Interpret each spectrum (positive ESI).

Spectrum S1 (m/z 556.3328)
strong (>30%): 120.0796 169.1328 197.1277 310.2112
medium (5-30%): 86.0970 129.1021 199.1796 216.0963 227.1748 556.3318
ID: By mass alone: 86.0970 C5H12N+. RT 222 s.

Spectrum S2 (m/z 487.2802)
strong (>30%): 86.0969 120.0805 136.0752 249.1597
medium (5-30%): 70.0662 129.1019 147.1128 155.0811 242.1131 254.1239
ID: By mass alone: 86.0969 C5H12N+, 70.0662 C4H8N+. RT 223 s.

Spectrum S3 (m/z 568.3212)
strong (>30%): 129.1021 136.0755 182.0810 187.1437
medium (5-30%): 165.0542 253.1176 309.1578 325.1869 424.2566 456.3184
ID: No annotation. RT 224 s.

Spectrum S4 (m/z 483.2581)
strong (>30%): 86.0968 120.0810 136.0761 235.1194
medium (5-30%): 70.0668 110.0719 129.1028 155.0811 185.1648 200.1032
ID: By mass alone: 86.0968 C5H12N+, 70.0668 C4H8N+. RT 227 s.

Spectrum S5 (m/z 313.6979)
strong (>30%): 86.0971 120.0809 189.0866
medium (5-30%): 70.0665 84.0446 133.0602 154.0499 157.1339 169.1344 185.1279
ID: By mass alone: 86.0971 C5H12N+, 70.0665 C4H8N+. RT 227 s.

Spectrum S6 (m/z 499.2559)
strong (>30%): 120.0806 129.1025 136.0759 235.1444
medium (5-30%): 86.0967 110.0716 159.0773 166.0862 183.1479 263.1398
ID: By mass alone: 86.0967 C5H12N+. RT 228 s.

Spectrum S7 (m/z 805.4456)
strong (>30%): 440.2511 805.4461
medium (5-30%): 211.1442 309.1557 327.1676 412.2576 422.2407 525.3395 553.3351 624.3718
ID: Not annotated. RT 229 s.

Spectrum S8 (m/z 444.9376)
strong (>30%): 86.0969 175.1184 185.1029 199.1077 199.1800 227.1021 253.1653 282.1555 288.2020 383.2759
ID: By mass alone: 86.0969 C5H12N+. RT 229 s.

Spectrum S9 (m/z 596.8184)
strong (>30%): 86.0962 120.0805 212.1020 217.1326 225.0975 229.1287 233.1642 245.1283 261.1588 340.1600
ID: By mass alone: 86.0962 C5H12N+. RT 230 s.

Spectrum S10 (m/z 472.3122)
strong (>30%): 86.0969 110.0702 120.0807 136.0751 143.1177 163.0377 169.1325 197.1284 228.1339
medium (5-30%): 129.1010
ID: Tentative composition C22H42N5O6+. This spectrum alone may not be enough to confirm it. (p = 0.62). RT 230 s.
Peak formulas, by exact mass: 228.1339: C10H18N3O3+; 197.1284: C10H17N2O2+; 169.1325: C9H17N2O+; 163.0377: C9H7O3+; 143.1177: C7H15N2O+; 136.0751: C8H10NO+; 110.0702: C5H8N3+; 86.0969: C5H12N+

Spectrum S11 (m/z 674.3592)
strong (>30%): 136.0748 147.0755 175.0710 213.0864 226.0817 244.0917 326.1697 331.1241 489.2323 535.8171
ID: No confident match or formula. RT 231 s.

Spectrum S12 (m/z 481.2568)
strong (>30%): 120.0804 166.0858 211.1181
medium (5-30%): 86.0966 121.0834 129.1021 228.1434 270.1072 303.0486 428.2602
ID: By mass alone: 86.0966 C5H12N+. RT 231 s.

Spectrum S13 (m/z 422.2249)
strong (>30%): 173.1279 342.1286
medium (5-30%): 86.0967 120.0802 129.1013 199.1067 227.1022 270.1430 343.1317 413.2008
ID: Likely formula C19H33N3O6 ([M+Na]+, ion C19H33N3NaO6+). This ion alone may not settle the call. (p = 0.72). RT 232 s.
Peak formulas, by exact mass: 86.0967: C5H12N+

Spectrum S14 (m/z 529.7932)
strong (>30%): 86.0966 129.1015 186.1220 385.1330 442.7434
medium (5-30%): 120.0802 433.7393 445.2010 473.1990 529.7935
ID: By mass alone: 86.0966 C5H12N+. RT 233 s.

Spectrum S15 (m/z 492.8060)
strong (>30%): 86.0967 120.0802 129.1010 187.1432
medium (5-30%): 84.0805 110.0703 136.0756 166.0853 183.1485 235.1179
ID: By mass alone: 86.0967 C5H12N+, 84.0805 C5H10N+. RT 233 s.

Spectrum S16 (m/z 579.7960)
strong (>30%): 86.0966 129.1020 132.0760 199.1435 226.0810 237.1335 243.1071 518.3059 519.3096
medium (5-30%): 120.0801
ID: By mass alone: 86.0966 C5H12N+. RT 234 s.

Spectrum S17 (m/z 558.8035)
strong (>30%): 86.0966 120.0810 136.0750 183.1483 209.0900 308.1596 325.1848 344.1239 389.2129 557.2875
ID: By mass alone: 86.0966 C5H12N+. RT 235 s.

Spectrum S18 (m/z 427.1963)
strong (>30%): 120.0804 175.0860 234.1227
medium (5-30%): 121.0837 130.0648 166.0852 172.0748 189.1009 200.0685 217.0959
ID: Likely Asn-Phe-Phe, NC(=O)CC(N)C(=O)NC(Cc1ccccc1)C(=O)NC(Cc1ccccc1)C(=O)O or a close isomer (C22H26N4O5, [M+H]+). Class: Polypeptides. (p = 0.76). RT 236 s.
Possible structures for C22H26N4O5 [M+H]+ (probability): Asn-Phe-Phe, NC(=O)CC(N)C(=O)NC(Cc1ccccc1)C(=O)NC(Cc1ccccc1)C(=O)O 0.76; none of these 0.24
Peak formulas, by exact mass: 234.1227: C12H16N3O2+; 217.0959: C12H13N2O2+; 189.1009: C11H13N2O+; 175.0860: C10H11N2O+; 172.0748: C11H10NO+; 166.0852: C9H12NO2+; 130.0648: C9H8N+

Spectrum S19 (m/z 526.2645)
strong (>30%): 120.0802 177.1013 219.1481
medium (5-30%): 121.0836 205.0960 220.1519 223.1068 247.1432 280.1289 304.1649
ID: Tentative composition C27H36N5O6+. (p = 0.54). RT 236 s.
Peak formulas, by exact mass: 304.1649: C16H22N3O3+; 280.1289: C13H18N3O4+; 247.1432: C14H19N2O2+; 223.1068: C11H15N2O3+; 219.1481: C13H19N2O+; 205.0960: C11H13N2O2+; 177.1013: C10H13N2O+

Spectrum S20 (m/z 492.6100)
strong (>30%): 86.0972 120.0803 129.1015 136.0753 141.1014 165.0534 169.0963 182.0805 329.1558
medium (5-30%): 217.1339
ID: By mass alone: 86.0972 C5H12N+. RT 237 s.

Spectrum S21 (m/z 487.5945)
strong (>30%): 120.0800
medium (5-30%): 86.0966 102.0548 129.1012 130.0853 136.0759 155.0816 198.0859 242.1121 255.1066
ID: By mass alone: 102.0548 C4H8NO2+, 86.0966 C5H12N+. RT 237 s.

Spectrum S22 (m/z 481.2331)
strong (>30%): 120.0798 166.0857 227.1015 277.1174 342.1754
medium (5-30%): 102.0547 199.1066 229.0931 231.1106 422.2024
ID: Tentative composition C27H33N2O6+. This ion alone may not settle the call. (p = 0.65). RT 238 s.
Peak formulas, by exact mass: 277.1174: C14H17N2O4+; 231.1106: C13H15N2O2+; 227.1015: C10H15N2O4+; 199.1066: C9H15N2O3+; 166.0857: C9H12NO2+; 102.0547: C4H8NO2+

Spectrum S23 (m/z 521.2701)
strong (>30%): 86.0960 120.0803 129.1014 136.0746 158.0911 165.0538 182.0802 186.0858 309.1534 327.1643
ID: By mass alone: 86.0960 C5H12N+. RT 238 s.

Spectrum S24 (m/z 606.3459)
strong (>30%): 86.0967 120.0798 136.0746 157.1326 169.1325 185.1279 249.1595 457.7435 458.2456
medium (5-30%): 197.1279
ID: Tentative composition C28H49N5NaO8+. This ion alone may not settle the call. (p = 0.52). RT 239 s.
Peak formulas, by exact mass: 157.1326: C8H17N2O+; 86.0967: C5H12N+

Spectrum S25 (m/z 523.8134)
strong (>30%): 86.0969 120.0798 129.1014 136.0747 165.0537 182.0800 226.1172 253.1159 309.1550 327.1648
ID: By mass alone: 86.0969 C5H12N+. RT 239 s.

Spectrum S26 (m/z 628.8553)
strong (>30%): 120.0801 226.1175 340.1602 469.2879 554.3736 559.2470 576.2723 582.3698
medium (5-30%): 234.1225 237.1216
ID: Not annotated. RT 241 s.

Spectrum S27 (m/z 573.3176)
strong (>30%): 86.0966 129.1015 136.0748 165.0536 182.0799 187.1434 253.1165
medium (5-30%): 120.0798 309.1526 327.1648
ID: By mass alone: 86.0966 C5H12N+. RT 241 s.

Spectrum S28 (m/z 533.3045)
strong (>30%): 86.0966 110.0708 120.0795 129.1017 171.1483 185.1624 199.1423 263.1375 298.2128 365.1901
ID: By mass alone: 86.0966 C5H12N+. RT 241 s.

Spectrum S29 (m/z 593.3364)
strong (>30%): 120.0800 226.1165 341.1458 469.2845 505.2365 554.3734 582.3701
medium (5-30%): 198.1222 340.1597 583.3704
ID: Unassigned. RT 243 s.

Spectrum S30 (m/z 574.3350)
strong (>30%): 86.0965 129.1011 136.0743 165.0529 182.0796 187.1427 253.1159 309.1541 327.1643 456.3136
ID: By mass alone: 86.0965 C5H12N+. RT 244 s.

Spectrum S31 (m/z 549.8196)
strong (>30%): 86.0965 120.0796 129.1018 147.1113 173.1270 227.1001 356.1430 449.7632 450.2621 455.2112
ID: By mass alone: 86.0965 C5H12N+. RT 244 s.

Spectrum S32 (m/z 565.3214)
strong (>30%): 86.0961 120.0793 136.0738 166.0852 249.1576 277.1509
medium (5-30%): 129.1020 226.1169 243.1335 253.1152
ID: By mass alone: 86.0961 C5H12N+. RT 245 s.

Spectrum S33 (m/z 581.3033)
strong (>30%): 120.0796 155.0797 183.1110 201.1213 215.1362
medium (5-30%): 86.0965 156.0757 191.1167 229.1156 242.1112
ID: By mass alone: 86.0965 C5H12N+. RT 246 s.

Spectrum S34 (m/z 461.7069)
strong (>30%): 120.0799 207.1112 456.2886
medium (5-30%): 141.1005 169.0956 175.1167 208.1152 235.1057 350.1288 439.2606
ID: No annotation. RT 246 s.

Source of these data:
Source given for the study: food metagenome
MS platform: maXis
Preparation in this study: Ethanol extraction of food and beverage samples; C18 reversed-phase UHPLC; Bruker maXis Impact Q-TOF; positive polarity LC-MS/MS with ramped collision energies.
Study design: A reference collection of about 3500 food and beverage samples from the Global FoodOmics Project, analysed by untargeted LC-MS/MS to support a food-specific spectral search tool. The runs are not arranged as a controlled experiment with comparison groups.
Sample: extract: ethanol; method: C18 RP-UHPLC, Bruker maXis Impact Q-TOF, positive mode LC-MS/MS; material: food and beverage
Dataset: Global Foodomics dataset 3500
Keywords: food
MassIVE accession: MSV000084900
